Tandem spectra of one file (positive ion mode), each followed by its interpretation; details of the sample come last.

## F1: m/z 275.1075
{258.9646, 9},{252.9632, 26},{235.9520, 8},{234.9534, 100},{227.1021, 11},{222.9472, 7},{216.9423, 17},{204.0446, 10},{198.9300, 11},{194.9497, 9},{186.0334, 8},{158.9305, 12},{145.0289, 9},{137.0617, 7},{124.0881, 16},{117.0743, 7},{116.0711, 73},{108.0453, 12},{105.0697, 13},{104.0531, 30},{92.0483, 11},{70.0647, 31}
Likely formula C11H18N2O4S ([M+H]+, ion C11H19N2O4S+). Retention time: 2.6 min.

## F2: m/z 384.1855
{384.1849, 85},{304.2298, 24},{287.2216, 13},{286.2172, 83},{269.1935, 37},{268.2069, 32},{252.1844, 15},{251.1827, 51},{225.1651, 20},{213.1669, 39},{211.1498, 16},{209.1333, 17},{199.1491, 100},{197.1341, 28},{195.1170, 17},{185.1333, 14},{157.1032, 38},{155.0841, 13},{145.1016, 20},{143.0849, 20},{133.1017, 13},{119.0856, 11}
Likely formula C19H29NO5S ([M+H]+, ion C19H30NO5S+). Class: Steroids and steroid derivatives. Estimated probability 0.85. Retention time: 2.7 min.
Assigned peaks: 119.0856 = C9H11+; 133.1017 = C10H13+; 145.1016 = C11H13+; 185.1333 = C14H17+ (loss of C5H13NO5S); 195.1170 = C15H15+ (loss of C4H15NO5S); 197.1341 = C15H17+ (loss of C4H13NO5S); 199.1491 = C15H19+ (loss of C4H11NO5S); 209.1333 = C16H17+ (loss of C3H13NO5S); 211.1498 = C16H19+ (loss of C3H11NO5S); 225.1651 = C17H21+ (loss of C2H9NO5S); 251.1827 = C16H27S+ (loss of C3H3NO5); 269.1935 = C16H29OS+ (loss of C3HNO4); 286.2172 = C19H28NO+ (loss of H2O4S); 304.2298 = C19H30NO2+ (loss of SO3); 384.1849 = C19H30NO5S+ (precursor)

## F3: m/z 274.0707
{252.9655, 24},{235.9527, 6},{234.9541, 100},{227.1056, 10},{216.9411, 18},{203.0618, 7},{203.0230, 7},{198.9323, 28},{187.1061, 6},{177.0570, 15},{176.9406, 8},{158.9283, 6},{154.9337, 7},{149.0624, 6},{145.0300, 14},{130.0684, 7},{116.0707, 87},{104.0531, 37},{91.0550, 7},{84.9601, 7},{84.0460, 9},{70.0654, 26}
Likely inorganic or metal-containing ion. This scan alone may not settle the call. Estimated probability 0.78. Retention time: 2.6 min.

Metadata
Species: Homo sapiens
Instrument: impact
Study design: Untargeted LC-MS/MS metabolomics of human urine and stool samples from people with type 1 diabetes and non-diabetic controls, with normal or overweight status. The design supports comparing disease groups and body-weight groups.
This injection: method: C18 RP-UHPLC, positive mode, Bruker Maxis Impact; clinical group: type 1 diabetes; material: Urine
Study: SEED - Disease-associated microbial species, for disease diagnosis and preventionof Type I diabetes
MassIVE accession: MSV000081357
